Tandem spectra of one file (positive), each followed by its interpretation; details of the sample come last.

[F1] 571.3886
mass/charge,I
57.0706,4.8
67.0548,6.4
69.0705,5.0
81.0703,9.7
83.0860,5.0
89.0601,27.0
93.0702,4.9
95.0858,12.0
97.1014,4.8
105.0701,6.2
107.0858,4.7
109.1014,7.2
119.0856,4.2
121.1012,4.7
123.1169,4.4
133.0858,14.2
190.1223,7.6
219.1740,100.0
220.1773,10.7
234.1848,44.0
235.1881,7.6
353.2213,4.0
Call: Small ions: 133.0858 C6H13O3+, 109.1014 C8H13+, 105.0701 C8H9+, 95.0858 C7H11+, 89.0601 C4H9O2+, 81.0703 C6H9+, 69.0705 C5H9+. tR 3520 s.

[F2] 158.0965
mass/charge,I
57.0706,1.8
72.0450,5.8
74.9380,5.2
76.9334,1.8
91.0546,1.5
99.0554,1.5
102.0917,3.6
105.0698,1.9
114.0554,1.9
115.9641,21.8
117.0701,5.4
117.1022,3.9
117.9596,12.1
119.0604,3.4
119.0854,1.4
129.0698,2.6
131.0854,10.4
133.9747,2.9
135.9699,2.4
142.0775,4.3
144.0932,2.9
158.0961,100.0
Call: Tentative composition C11H12N+. The call may need more than this one scan. tR 3520 s.

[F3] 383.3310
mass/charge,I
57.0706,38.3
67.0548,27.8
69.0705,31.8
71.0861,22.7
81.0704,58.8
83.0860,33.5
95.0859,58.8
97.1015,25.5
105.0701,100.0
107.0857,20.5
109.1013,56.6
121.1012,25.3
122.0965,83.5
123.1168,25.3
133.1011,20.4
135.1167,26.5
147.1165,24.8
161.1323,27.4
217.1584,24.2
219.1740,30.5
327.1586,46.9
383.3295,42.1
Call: Composition C27H43O+; not identified further. A better scan would help confirm this. tR 3518 s.
Structure candidates for C27H44O2 [M+H-H2O]+, most likely first: alfacalcidol, C=C1C(=CC=C2CCCC3(C)C2CCC3C(C)CCCC(C)C)CC(O)CC1O 11%; none of these 89%
Peak assignments: 57.0706: C4H9+; 67.0548: C5H7+; 69.0705: C5H9+; 71.0861: C5H11+; 81.0704: C6H9+; 83.0860: C6H11+; 95.0859: C7H11+; 97.1015: C7H13+; 105.0701: C8H9+; 107.0857: C8H11+; 109.1013: C8H13+; 121.1012: C9H13+; 123.1168: C9H15+; 133.1011: C10H13+; 135.1167: C10H15+; 147.1165: C11H15+; 161.1323: C12H17+; 217.1584: C15H21O+; 219.1740: C15H23O+; 383.3295: C27H43O+ precursor

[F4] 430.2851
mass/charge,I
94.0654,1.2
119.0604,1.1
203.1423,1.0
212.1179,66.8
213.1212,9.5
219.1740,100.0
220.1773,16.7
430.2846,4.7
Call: Tentative composition C28H36N3O+. tR 3518 s.
Structure candidates for C28H35N3O [M+H]+, most likely first: CC(C)(C)c1cc(CNC(=Nc2ccccc2)Nc2ccccc2)cc(C(C)(C)C)c1O (in silico) 13%; none of these 87%
Peak assignments: 212.1179: C13H14N3+; 219.1740: C15H23O+; 430.2846: C28H36N3O+ precursor

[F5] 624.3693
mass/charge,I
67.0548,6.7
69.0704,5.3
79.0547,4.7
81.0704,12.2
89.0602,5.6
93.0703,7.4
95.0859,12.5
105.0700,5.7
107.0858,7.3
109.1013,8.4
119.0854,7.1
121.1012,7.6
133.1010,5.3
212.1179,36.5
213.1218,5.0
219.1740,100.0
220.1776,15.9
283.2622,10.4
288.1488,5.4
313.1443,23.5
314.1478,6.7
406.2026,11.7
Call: Small ions: 133.1010 C10H13+, 121.1012 C9H13+, 119.0854 C9H11+, 109.1013 C8H13+, 107.0858 C8H11+, 105.0700 C8H9+, 95.0859 C7H11+, 93.0703 C7H9+, 89.0602 C4H9O2+, 81.0704 C6H9+, 69.0704 C5H9+. Candidate ion formulas, none certain: C28H54N3O12+ (score 0.28, explains 87%). tR 3519 s.

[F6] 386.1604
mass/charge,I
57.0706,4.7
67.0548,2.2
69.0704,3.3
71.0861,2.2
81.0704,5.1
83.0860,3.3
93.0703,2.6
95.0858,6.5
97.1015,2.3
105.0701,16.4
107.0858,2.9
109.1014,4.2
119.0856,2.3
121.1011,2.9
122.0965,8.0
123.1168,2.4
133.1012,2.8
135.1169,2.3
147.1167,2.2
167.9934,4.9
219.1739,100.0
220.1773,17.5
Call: Tentative composition C22H28NOS2+. Class: Benzothiazoles. tR 3522 s.
Peak assignments: 57.0706: C4H9+; 81.0704: C6H9+; 95.0858: C7H11+; 105.0701: C8H9+; 109.1014: C8H13+; 122.0965: C8H12N+; 167.9934: C7H6NS2+; 219.1739: C15H23O+

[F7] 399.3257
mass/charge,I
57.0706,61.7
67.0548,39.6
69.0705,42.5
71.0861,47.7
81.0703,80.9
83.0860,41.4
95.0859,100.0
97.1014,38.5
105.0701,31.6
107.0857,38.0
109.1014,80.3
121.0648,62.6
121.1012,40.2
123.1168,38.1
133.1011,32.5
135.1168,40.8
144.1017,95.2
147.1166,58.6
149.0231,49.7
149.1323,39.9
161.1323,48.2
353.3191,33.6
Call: C27H43O2+; most likely C27H42O2 as [M+H]+. No structure assigned. tR 3517 s.
Peak assignments: 57.0706: C4H9+; 67.0548: C5H7+; 69.0705: C5H9+; 71.0861: C5H11+; 81.0703: C6H9+; 83.0860: C6H11+; 95.0859: C7H11+; 97.1014: C7H13+; 105.0701: C8H9+; 107.0857: C8H11+; 109.1014: C8H13+; 121.0648: C8H9O+; 121.1012: C9H13+; 123.1168: C9H15+; 133.1011: C10H13+; 135.1168: C10H15+; 147.1166: C11H15+; 149.1323: C11H17+; 161.1323: C12H17+

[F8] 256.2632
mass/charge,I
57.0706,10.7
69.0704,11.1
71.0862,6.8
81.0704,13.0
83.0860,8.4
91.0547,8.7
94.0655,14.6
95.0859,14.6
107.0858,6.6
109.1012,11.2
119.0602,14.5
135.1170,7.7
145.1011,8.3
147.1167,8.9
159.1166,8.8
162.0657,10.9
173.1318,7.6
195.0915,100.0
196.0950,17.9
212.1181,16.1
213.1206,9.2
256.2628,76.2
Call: Composition C16H34NO+; not identified further. tR 3516 s.

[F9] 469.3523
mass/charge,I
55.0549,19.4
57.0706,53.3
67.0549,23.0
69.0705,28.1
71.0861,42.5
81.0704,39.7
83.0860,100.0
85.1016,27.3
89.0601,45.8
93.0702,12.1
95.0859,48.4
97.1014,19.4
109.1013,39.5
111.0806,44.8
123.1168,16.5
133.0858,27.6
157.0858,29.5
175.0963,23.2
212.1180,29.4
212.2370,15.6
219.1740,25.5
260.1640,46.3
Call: Tentative composition C27H49O6+. tR 3516 s.
Peak assignments: 55.0549: C4H7+; 57.0706: C4H9+; 67.0549: C5H7+; 69.0705: C5H9+; 71.0861: C5H11+; 81.0704: C6H9+; 83.0860: C6H11+; 85.1016: C6H13+; 93.0702: C7H9+; 95.0859: C7H11+; 97.1014: C7H13+; 109.1013: C8H13+; 111.0806: C7H11O+; 123.1168: C9H15+; 157.0858: C8H13O3+; 175.0963: C8H15O4+; 219.1740: C15H23O+

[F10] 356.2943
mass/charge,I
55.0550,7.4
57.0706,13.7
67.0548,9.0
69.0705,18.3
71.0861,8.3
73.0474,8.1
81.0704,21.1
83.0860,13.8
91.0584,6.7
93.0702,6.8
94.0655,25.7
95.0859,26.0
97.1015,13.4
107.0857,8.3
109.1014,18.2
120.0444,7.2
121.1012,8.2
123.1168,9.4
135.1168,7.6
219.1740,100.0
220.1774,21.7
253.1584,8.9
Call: C24H38NO+; most likely C24H37NO as [M+H]+. No structure assigned. tR 3518 s.
Peak assignments: 55.0550: C4H7+; 57.0706: C4H9+; 67.0548: C5H7+; 69.0705: C5H9+; 71.0861: C5H11+; 81.0704: C6H9+; 83.0860: C6H11+; 93.0702: C7H9+; 94.0655: C6H8N+; 95.0859: C7H11+; 97.1015: C7H13+; 107.0857: C8H11+; 109.1014: C8H13+; 120.0444: C7H6NO+; 121.1012: C9H13+; 123.1168: C9H15+; 135.1168: C10H15+; 219.1740: C15H23O+

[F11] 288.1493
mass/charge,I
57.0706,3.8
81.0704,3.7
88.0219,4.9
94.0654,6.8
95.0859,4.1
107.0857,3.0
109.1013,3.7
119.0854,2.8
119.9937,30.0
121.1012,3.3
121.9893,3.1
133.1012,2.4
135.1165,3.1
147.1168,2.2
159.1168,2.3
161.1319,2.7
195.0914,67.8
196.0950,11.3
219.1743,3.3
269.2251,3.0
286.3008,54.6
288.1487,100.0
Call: Tentatively Triphenylguanidine, c1ccc(N=C(Nc2ccccc2)Nc2ccccc2)cc1 or a related isomer (C19H17N3, [M+H]+). tR 3520 s.

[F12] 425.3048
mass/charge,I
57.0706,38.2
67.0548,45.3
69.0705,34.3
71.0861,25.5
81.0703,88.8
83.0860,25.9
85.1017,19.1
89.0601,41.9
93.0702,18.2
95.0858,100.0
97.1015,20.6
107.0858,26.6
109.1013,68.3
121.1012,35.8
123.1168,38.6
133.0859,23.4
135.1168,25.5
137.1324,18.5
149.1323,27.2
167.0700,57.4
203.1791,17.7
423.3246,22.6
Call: C28H41O3+; most likely C28H40O3 as [M+H]+. No structure assigned. Class: Prenol lipids. tR 3520 s.
Structure candidates for C28H40O3 [M+H]+, most likely first: COC1=CC(=O)C(C)=C(CC=C(C)CCC=C(C)CCC=C(C)CCC=C(C)C)C1=O 45%; COC1=CC(=O)C(CC=C(C)CCC=C(C)CCC=C(C)CCC=C(C)C)=C(C)C1=O (in silico) 3%; none of these 52%
Peak assignments: 57.0706: C4H9+; 67.0548: C5H7+; 69.0705: C5H9+; 71.0861: C5H11+; 81.0703: C6H9+; 83.0860: C6H11+; 85.1017: C6H13+; 93.0702: C7H9+; 95.0858: C7H11+; 97.1015: C7H13+; 107.0858: C8H11+; 109.1013: C8H13+; 121.1012: C9H13+; 123.1168: C9H15+; 135.1168: C10H15+; 137.1324: C10H17+; 149.1323: C11H17+; 167.0700: C9H11O3+; 203.1791: C15H23+

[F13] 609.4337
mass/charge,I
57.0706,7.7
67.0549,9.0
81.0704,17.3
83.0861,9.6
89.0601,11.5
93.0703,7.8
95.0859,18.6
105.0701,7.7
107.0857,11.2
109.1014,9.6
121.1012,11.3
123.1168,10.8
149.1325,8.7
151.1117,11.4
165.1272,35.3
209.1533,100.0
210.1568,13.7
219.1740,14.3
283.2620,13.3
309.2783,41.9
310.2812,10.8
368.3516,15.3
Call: Small ions: 165.1272 C11H17O+, 151.1117 C10H15O+, 149.1325 C11H17+, 123.1168 C9H15+, 121.1012 C9H13+, 109.1014 C8H13+, 107.0857 C8H11+, 105.0701 C8H9+, 95.0859 C7H11+, 93.0703 C7H9+, 89.0601 C4H9O2+, 83.0861 C6H11+, 81.0704 C6H9+. tR 3518 s.

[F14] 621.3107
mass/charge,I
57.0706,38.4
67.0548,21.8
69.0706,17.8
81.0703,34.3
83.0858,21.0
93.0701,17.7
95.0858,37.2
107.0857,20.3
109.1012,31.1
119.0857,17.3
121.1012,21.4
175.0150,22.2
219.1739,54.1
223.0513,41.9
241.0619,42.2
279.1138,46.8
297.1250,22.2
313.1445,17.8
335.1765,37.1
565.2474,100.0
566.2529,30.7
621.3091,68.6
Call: Tentative composition C33H51O7P2+. The call may need more than this one scan. tR 3516 s.
Structure candidates for C33H50O7P2 [M+H]+, most likely first: CC(C)(C)c1ccc(OP2(=O)OCC3(CO2)COP(=O)(c2ccc(C(C)(C)C)cc2C(C)(C)C)OC3)c(C(C)(C)C)c1 (in silico) 5%; CC(C)(C)c1ccc(OP2OCC3(CO2)COP(=O)(Oc2ccc(C(C)(C)C)cc2C(C)(C)C)OC3)c(C(C)(C)C)c1 5%; none of these 90%
Peak assignments: 57.0706: C4H9+; 67.0548: C5H7+; 69.0706: C5H9+; 81.0703: C6H9+; 83.0858: C6H11+; 93.0701: C7H9+; 95.0858: C7H11+; 107.0857: C8H11+; 109.1012: C8H13+; 119.0857: C9H11+; 121.1012: C9H13+; 175.0150: C6H8O4P+; 219.1739: C15H23O+; 223.0513: C11H12O3P+; 241.0619: C11H14O4P+; 279.1138: C15H20O3P+; 297.1250: C15H22O4P+; 313.1445: C19H21O4+; 335.1765: C19H28O3P+; 565.2474: C29H43O7P2+ loss of C4H8; 621.3091: C33H51O7P2+ precursor

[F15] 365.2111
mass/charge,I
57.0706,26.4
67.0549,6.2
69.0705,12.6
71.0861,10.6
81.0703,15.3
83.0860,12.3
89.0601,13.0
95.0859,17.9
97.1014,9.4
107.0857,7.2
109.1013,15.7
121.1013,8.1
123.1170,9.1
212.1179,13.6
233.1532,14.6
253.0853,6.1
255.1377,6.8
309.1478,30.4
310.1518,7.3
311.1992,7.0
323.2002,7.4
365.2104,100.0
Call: Tentative composition C24H29O3+. tR 3517 s.
Peak assignments: 57.0706: C4H9+; 67.0549: C5H7+; 69.0705: C5H9+; 71.0861: C5H11+; 81.0703: C6H9+; 83.0860: C6H11+; 95.0859: C7H11+; 97.1014: C7H13+; 107.0857: C8H11+; 109.1013: C8H13+; 121.1013: C9H13+; 123.1170: C9H15+; 233.1532: C15H21O2+; 253.0853: C16H13O3+; 255.1377: C17H19O2+; 323.2002: C22H27O2+ loss of C2H2O; 365.2104: C24H29O3+ precursor

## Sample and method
Sample origin: Nelumbo nucifera
MS platform: Q Exactive
Study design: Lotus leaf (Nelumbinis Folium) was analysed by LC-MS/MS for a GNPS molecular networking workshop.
This injection: method: Q Exactive; material: leaf
Data set: Workshop molecular network
MassIVE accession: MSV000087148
